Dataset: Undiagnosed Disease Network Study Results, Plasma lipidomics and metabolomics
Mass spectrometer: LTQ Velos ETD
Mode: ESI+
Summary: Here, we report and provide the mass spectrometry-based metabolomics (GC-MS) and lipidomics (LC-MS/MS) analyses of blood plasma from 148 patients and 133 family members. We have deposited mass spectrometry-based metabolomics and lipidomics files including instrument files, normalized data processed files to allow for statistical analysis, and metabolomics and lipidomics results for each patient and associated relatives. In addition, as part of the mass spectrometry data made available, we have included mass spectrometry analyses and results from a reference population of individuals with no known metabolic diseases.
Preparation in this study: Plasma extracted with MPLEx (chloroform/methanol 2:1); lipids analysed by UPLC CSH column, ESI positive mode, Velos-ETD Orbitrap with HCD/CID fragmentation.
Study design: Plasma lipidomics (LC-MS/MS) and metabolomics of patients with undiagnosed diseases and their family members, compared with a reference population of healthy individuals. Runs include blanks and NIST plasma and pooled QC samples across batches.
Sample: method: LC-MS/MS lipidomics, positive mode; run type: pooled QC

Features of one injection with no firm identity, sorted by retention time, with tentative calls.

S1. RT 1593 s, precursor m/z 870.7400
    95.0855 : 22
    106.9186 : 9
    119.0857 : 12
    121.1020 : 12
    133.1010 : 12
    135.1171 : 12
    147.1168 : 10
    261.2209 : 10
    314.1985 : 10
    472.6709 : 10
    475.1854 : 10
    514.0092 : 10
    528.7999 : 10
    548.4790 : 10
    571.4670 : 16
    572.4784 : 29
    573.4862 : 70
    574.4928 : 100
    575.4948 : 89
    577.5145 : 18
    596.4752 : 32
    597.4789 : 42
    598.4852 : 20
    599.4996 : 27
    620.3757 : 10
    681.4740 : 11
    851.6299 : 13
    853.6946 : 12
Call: By mass alone: 147.1168 C11H15+, 135.1171 C10H15+, 133.1010 C10H13+, 119.0857 C9H11+, 95.0855 C7H11+.

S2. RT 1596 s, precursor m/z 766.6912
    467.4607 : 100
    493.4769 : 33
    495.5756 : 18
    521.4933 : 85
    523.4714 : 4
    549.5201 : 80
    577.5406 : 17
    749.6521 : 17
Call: Ion formula probably C47H92NO6+.

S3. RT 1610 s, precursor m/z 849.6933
    95.0854 : 2 = C7H11+
    109.1011 : 1 = C8H13+
    121.1013 : 1 = C9H13+
    123.1169 : 1 = C9H15+
    135.1171 : 1 = C10H15+
    211.2060 : 1 = C14H27O+
    263.2374 : 1 = C18H31O+
    303.2302 : 1 = C18H32NaO2+
    545.4567 : 2 = C35H61O4+
    547.4732 : 14 = C35H63O4+
    548.4764 : 3
    549.4877 : 3
    550.4929 : 1
    567.4396 : 2
    569.4547 : 16
    570.4583 : 4
    571.4714 : 4
    572.4756 : 1
    573.4883 : 2 = C37H65O4+
    574.4925 : 1
    593.4553 : 2 = C37H62NaO4+
    595.4707 : 3
    596.4728 : 1
    599.5046 : 8 = C39H67O4+
    600.5082 : 2
    621.4860 : 11 = C39H66NaO4+
    622.4900 : 3
    849.6950 : 100 = C53H94NaO6+ (precursor)
Call: Ion formula probably C53H94NaO6+.

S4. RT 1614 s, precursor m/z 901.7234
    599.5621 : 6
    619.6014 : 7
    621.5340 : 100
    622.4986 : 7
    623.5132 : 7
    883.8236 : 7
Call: Composition C57H98NaO6+; not identified further. A better scan would help confirm this.

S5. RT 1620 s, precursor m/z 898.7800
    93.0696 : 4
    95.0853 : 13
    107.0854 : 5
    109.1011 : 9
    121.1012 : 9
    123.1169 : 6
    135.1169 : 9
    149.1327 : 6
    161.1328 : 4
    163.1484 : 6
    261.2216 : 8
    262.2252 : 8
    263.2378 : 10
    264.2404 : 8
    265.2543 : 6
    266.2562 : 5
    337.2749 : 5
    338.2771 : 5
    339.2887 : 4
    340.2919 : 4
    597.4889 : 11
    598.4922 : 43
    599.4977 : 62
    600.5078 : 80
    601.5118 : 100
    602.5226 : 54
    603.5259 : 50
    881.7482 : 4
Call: Composition C57H102NO6+; not identified further. What was isolated is the M+2 isotope of that ion.

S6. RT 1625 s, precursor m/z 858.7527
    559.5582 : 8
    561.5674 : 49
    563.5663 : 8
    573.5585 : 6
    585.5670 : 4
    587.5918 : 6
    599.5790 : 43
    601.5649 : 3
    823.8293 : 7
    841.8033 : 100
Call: Ion formula probably C54H100NO6+. A better scan would help confirm this. Much of the strong signal is not assigned to this ion.

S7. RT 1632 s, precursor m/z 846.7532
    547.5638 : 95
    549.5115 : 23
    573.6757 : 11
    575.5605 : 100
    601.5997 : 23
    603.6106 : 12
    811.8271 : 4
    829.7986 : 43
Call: Composition C53H100NO6+; not identified further. A better scan would help confirm this.

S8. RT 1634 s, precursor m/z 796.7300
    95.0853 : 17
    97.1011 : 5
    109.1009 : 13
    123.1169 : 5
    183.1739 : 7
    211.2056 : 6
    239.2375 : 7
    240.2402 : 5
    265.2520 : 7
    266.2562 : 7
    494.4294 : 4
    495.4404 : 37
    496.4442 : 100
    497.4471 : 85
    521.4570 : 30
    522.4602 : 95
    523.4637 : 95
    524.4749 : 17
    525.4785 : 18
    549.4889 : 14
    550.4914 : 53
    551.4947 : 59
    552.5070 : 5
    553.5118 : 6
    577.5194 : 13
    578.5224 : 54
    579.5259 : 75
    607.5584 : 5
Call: By mass alone: 123.1169 C9H15+, 109.1009 C8H13+, 97.1011 C7H13+, 95.0853 C7H11+.

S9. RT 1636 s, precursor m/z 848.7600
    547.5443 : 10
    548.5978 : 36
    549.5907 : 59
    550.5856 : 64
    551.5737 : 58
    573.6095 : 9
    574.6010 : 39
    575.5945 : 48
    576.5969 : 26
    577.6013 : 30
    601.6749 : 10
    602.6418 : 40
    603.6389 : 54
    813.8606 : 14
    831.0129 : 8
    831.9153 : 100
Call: Ion formula probably C53H100NO6+. What was isolated is the M+2 isotope of that ion.

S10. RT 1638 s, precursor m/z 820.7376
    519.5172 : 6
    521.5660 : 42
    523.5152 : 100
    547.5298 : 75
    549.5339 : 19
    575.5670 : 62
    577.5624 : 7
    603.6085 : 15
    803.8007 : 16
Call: Composition C51H98NO6+; not identified further. A better scan would help confirm this.

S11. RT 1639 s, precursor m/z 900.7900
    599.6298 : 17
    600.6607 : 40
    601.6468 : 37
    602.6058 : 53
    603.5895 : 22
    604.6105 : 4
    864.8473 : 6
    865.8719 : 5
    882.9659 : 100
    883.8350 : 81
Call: Ion formula probably C57H104NO6+. What was isolated is the M+2 isotope of that ion.

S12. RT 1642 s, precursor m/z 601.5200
    91.0541 : 3 = C7H7+
    93.0697 : 10 = C7H9+
    95.0854 : 42 = C7H11+
    97.1011 : 13 = C7H13+
    105.0699 : 3 = C8H9+
    107.0855 : 11 = C8H11+
    109.1012 : 28 = C8H13+
    111.1168 : 6 = C8H15+
    119.0855 : 4 = C9H11+
    121.1013 : 23 = C9H13+
    123.1169 : 18 = C9H15+
    133.1014 : 7 = C10H13+
    135.1170 : 21 = C10H15+
    137.1327 : 9 = C10H17+
    147.1170 : 5 = C11H15+
    149.1327 : 13 = C11H17+
    151.1483 : 5 = C11H19+
    153.1277 : 4 = C10H17O+
    161.1328 : 6 = C12H17+
    163.1483 : 9 = C12H19+
    165.1641 : 3 = C12H21+
    175.1484 : 6 = C13H19+
    177.1640 : 3 = C13H21+
    245.2266 : 6 = C18H29+
    247.2423 : 7 = C18H31+
    263.2373 : 18 = C18H31O+
    265.2531 : 16 = C18H33O+
    601.5182 : 100 = C39H69O4+ (precursor)
Call: C39H69O4+; most likely C39H70O5 as [M+H-H2O]+. No structure assigned.

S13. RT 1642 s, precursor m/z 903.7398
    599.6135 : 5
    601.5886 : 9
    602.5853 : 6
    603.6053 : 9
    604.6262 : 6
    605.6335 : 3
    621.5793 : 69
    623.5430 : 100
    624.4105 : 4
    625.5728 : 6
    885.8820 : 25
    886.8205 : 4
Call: Ion formula probably C57H100NaO6+. A better scan would help confirm this.

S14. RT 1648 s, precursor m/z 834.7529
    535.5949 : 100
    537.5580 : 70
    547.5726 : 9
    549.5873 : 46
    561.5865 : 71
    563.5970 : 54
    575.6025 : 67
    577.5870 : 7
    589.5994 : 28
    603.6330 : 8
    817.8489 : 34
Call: Ion formula probably C52H100NO6+. A better scan would help confirm this.

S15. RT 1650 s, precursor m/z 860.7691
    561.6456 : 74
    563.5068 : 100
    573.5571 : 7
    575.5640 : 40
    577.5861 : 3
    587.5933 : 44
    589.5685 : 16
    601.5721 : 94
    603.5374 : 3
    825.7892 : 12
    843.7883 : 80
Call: Ion formula probably C54H102NO6+.

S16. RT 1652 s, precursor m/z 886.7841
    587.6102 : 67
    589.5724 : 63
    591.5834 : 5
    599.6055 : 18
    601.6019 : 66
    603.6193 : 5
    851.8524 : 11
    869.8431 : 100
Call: Ion formula probably C56H104NO6+. A better scan would help confirm this.

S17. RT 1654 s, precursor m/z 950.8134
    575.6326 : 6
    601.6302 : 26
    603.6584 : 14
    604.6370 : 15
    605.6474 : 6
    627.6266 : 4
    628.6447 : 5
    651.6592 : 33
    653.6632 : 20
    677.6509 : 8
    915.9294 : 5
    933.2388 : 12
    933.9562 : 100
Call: Composition C61H108NO6+; not identified further. A better scan would help confirm this. Much of the strong signal is not assigned to this ion.

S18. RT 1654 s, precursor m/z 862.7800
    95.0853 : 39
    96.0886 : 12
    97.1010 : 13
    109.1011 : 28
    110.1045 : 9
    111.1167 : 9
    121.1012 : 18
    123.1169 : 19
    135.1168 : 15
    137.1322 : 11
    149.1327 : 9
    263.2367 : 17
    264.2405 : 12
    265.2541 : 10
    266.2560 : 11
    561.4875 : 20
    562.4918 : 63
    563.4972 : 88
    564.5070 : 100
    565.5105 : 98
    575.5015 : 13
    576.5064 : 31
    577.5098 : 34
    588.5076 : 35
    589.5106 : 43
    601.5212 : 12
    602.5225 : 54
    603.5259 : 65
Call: By mass alone: 149.1327 C11H17+, 137.1322 C10H17+, 135.1168 C10H15+, 123.1169 C9H15+, 121.1012 C9H13+, 111.1167 C8H15+, 109.1011 C8H13+, 97.1010 C7H13+, 95.0853 C7H11+.

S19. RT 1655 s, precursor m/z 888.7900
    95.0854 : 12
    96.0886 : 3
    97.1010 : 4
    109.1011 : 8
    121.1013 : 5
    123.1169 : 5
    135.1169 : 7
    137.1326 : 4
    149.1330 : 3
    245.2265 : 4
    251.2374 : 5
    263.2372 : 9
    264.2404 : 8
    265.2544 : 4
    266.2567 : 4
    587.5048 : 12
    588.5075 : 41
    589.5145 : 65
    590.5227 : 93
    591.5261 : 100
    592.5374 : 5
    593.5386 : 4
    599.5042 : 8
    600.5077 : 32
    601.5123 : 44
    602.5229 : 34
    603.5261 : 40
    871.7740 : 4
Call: Ion formula probably C56H104NO6+. What was isolated is the M+2 isotope of that ion.
